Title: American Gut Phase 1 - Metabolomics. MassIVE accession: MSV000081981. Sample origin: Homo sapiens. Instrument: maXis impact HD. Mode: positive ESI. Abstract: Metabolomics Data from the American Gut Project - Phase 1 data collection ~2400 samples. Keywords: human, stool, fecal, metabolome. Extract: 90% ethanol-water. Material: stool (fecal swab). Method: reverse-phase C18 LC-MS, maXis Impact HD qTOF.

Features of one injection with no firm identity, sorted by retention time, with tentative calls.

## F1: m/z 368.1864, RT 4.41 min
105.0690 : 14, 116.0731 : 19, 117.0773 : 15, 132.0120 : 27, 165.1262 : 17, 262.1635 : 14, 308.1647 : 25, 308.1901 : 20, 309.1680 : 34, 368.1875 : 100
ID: Best ion formula, uncertain: C19H30NO4S+. A better scan would help confirm this.

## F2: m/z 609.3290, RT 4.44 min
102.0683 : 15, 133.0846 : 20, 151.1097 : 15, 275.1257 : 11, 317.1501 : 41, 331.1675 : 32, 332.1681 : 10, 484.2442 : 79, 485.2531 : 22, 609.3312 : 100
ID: Best ion formula, uncertain: C33H45N4O7+. A better scan would help confirm this.
Peak formulas, by exact mass: 609.3312: C33H45N4O7+ precursor | 485.2531: C28H37O7+ | 331.1675: C23H23O2+ | 317.1501: C17H21N2O4+ | 151.1097: C8H13N3+•

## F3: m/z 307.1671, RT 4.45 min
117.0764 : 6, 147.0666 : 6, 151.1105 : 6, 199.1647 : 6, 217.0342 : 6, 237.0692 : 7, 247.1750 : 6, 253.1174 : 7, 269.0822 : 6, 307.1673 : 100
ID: The ion is C19H24NaO2+. This ion alone may not settle the call.
